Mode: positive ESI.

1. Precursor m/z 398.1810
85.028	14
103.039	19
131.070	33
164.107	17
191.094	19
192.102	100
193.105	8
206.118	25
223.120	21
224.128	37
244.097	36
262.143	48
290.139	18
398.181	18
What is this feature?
Ion formula probably C19H28NO8+. This scan alone may not settle the call. (p = 0.70). Retention time: 102 s.

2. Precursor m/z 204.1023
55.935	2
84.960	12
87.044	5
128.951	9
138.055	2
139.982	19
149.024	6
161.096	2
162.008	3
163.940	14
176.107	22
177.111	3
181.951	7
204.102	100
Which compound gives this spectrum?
Losses from the precursor: CO to 176.107, HNCO to 161.096. Ion formula probably C12H14NO2+. This scan alone may not settle the call. Retention time: 104 s.

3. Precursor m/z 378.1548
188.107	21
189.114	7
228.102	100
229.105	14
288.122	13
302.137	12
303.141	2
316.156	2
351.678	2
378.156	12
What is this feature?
Ranked ion formulas (unconfirmed): C19H24NO7+ (96% of fragment height). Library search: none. Retention time: 105 s.

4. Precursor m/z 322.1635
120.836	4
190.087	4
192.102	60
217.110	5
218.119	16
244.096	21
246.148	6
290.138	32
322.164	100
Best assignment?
Losses from the precursor: CH4O to 290.138. Ion formula probably C17H24NO5+. (p = 0.68). Retention time: 106 s.

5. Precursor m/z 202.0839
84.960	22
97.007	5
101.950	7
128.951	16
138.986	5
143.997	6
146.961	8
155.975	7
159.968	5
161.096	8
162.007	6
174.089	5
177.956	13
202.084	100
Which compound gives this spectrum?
Losses from the precursor: CO to 174.089. Ion formula probably C10H13NNaO2+. Another ion of the same compound would help confirm this. Retention time: 106 s.

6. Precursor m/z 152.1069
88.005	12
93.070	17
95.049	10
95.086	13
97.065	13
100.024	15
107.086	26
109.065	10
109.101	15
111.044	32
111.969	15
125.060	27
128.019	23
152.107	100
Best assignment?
Losses from the precursor: HNCO to 109.101, CH3NO to 107.086. Ion formula probably C9H14NO+. Retention time: 107 s.

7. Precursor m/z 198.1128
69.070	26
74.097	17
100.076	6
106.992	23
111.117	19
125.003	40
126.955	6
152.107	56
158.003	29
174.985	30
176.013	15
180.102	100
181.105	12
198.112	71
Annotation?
Losses from the precursor: H2O to 180.102, CH2O2 to 152.107, C5H7NO3 to 69.070. C10H16NO3+; most likely C10H15NO3 as [M+H]+. No structure assigned. (p = 0.82). Retention time: 107 s.

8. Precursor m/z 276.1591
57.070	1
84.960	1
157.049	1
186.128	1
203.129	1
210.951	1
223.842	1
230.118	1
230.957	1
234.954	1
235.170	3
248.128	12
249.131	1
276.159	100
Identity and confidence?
Losses from the precursor: C2H4 to 248.128. Ion formula probably C16H22NO3+. (p = 0.67). Retention time: 108 s.

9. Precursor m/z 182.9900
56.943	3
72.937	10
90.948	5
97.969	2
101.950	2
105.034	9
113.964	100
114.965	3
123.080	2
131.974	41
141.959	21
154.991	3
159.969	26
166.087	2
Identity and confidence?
Reads as inorganic or metal-containing ion. (p = 0.80). Retention time: 110 s.

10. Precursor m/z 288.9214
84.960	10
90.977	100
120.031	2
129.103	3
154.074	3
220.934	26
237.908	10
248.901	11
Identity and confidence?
Reads as inorganic or metal-containing ion. (p = 0.80). Retention time: 111 s.

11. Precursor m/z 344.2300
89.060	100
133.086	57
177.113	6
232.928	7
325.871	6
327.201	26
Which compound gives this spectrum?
[M+NH4]+ of C14H30O8; best candidate, uncertain: heptaethylene glycol, OCCOCCOCCOCCOCCOCCOCCO. Class: Organooxygen compounds. (p = 0.69). Retention time: 111 s.
Chance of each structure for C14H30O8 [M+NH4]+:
  69% heptaethylene glycol, OCCOCCOCCOCCOCCOCCOCCO
  31% other

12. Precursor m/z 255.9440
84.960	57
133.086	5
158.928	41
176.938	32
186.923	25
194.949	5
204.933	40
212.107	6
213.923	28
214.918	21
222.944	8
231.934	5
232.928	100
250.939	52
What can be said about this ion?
Reads as inorganic or metal-containing ion. (p = 0.80). Retention time: 112 s.

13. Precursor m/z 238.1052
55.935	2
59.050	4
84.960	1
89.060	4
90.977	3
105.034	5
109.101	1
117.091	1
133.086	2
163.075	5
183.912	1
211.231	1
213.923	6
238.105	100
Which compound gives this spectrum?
C10H17NNaO4+; most likely C10H17NO4 as [M+Na]+. No structure assigned. Another ion of the same compound would help confirm this. (p = 0.87). Retention time: 113 s.

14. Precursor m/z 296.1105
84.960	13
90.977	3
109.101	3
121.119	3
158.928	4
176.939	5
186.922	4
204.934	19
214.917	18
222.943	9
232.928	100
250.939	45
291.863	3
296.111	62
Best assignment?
Reads as inorganic or metal-containing ion. (p = 0.80). Retention time: 113 s.

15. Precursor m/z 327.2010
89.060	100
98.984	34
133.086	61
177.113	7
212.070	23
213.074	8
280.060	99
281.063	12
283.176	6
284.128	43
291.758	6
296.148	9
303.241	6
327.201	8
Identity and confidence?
[M+H]+ of C14H30O8, probably heptaethylene glycol, OCCOCCOCCOCCOCCOCCOCCO. Much of the strong signal is not assigned to this ion. Retention time: 113 s.

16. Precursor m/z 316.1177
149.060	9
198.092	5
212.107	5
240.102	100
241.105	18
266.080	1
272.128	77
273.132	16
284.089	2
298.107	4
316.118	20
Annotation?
Losses from the precursor: CO2 to 272.128. Ion formula probably C17H18NO5+. (p = 0.52). Retention time: 113 s.

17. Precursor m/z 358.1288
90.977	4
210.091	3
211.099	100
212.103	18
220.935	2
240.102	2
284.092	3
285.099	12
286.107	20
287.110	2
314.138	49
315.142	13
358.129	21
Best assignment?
Losses from the precursor: CO2 to 314.138. Ranked ion formulas (unconfirmed): C19H20NO6+ (80% of fragment height). Top candidate: [M+H]+ of C19H19NO6. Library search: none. Retention time: 113 s.

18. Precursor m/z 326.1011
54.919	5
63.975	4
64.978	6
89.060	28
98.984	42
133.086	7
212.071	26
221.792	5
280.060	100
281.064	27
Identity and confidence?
Losses from the precursor: C2H6O to 280.060. Small ions: 89.060 C4H9O2+. Possible markers: 89.060 (polyethylene glycol unit). Ranked ion formulas (unconfirmed): C16H17NNaO5+ (79% of fragment height). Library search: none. Retention time: 115 s.

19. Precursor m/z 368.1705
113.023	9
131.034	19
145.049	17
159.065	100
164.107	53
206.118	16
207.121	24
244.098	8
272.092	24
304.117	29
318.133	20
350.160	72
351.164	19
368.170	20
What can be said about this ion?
Losses from the precursor: H2O to 350.160, C6H10O5 to 206.118. C18H26NO7+; most likely C18H25NO7 as [M+H]+. No structure assigned. (p = 0.85). Retention time: 116 s.

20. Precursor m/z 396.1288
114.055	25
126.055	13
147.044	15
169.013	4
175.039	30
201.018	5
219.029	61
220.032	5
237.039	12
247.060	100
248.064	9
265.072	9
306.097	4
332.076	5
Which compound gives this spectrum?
Ranked ion formulas (unconfirmed): C18H22NO9+ (90% of fragment height). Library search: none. Retention time: 117 s.

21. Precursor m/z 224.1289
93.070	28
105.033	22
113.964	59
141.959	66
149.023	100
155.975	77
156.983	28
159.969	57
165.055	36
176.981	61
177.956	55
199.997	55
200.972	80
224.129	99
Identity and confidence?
Losses from the precursor: C3H9N to 165.055. Ion formula probably C12H18NO3+. The call may need more than this one scan. Much of the strong signal is not assigned to this ion. Retention time: 117 s.

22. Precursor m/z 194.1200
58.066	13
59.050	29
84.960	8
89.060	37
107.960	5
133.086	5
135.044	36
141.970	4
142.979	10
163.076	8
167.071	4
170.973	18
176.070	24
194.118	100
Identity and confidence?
C11H16NO2+; most likely C11H15NO2 as [M+H]+. No structure assigned. (p = 0.86). Retention time: 119 s.

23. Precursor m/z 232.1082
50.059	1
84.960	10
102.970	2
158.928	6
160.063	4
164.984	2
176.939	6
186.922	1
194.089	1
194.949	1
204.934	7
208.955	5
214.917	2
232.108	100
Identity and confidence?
Reads as inorganic or metal-containing ion. (p = 0.80). Retention time: 119 s.

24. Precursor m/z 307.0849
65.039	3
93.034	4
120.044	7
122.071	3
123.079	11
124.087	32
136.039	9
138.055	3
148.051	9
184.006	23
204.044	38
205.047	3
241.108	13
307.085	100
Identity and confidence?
[M+H]+ of C13H14N4O3S, probably Cc1cc(C)nc(NS(=O)(=O)c2ccc(NC=O)cc2)n1. Class: Benzene and substituted derivatives. (p = 0.73). Retention time: 122 s.
Chance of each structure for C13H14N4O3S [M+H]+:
  73% Cc1cc(C)nc(NS(=O)(=O)c2ccc(NC=O)cc2)n1
  27% other

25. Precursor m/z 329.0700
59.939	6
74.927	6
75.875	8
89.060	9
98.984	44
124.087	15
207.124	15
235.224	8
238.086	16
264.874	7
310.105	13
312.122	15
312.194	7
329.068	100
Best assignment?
Composition C13H14N4NaO3S+; not identified further. Another ion of the same compound would help confirm this. Retention time: 122 s.

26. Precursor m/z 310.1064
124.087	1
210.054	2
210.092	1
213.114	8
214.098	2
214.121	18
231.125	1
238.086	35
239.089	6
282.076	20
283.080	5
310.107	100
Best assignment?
Losses from the precursor: C2H4 to 282.076. Ion formula probably C18H16NO4+. This scan alone may not settle the call. (p = 0.62). Retention time: 125 s.

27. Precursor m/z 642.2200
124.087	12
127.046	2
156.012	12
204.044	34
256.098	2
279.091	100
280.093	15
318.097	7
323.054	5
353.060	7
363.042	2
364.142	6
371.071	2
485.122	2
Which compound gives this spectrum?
Ranked ion formulas (unconfirmed): C33H40NO8S2+ (100% of fragment height). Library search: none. Retention time: 125 s.

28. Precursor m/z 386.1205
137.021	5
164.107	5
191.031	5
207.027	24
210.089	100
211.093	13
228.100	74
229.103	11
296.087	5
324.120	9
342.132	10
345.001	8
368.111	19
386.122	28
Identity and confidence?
Losses from the precursor: H2O to 368.111, C6H8O6 to 210.089. C18H21NNaO7+; most likely C18H21NO7 as [M+Na]+. No structure assigned. (p = 0.71). Retention time: 126 s.

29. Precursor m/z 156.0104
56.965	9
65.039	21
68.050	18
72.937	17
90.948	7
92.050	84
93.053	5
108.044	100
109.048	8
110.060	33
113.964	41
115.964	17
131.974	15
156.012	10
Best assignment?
Losses from the precursor: C3H6 to 113.964. C6H6NO2S+; most likely C6H5NO2S as [M+H]+. No structure assigned. (p = 0.84). Retention time: 126 s.

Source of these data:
Acquired on: Q Exactive
Preparation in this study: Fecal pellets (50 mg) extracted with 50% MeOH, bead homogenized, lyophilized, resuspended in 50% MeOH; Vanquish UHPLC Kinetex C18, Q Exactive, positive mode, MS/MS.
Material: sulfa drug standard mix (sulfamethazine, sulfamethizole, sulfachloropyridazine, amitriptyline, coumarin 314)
Run type: standard
Study: ONR RatStudy
